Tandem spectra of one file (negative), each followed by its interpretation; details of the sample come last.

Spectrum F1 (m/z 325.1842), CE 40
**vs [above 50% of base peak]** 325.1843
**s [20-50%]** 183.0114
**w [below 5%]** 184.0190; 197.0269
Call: Tentatively 4-dodecan-6-ylbenzenesulfonic acid, CCCCCCC(CCCCC)c1ccc(S(=O)(=O)O)cc1 or a related isomer (C18H30O3S, [M-H]-). Elutes at 753 s.
Chance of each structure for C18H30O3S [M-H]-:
4-dodecan-3-ylbenzenesulfonic acid, CCCCCCCCCC(CC)c1ccc(S(=O)(=O)O)cc1: 0.30
4-dodecan-2-ylbenzenesulfonic acid, CCCCCCCCCCC(C)c1ccc(S(=O)(=O)O)cc1: 0.09
4-dodecan-6-ylbenzenesulfonic acid, CCCCCCC(CCCCC)c1ccc(S(=O)(=O)O)cc1: 0.03
4-(4,6,8-trimethylnonan-3-yl)benzenesulfonic acid, CCC(c1ccc(S(=O)(=O)O)cc1)C(C)CC(C)CC(C)C: 0.03
other: 0.55

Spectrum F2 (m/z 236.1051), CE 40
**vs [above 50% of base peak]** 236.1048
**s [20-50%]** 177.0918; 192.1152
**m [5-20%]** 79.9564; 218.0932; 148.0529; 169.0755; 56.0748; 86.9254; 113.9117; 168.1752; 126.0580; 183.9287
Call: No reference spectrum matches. No formula scored well. Neutral losses: H2O to 218.0932, CO2 to 192.1152. Elutes at 757 s.

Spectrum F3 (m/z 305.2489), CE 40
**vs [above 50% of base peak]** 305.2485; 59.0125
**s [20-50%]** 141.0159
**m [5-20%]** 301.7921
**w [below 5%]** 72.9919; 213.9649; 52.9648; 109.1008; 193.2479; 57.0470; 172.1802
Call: Best ion formula, uncertain: C20H33O2-. A better scan would help confirm this. Elutes at 765 s.

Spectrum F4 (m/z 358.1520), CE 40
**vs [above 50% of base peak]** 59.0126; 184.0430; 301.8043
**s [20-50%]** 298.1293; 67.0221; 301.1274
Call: Best ion formula, uncertain: C16H24NO8-. Elutes at 767 s.

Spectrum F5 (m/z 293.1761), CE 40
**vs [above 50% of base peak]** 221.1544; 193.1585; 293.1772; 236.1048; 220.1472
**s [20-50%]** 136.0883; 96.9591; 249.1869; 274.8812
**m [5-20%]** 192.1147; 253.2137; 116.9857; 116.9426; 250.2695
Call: Best ion formula, uncertain: C17H25O4-. The call may need more than this one scan. Elutes at 863 s.

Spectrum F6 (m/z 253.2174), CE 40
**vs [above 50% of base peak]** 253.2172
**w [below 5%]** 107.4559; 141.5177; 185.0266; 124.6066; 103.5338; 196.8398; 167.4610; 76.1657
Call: Best ion formula, uncertain: C16H29O2-. A better scan would help confirm this. Elutes at 900 s.

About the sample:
Organism: Homo sapiens
Mass spectrometer: Thermo Q Exactive HF hybrid Orbitrap
Study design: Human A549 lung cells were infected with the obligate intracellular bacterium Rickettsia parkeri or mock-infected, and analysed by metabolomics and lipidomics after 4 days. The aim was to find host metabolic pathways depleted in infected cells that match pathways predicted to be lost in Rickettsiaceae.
Sample metadata: material: A549 cells; strain: A549; treatment: mock infection (DMEM only); time: 4 days
Study: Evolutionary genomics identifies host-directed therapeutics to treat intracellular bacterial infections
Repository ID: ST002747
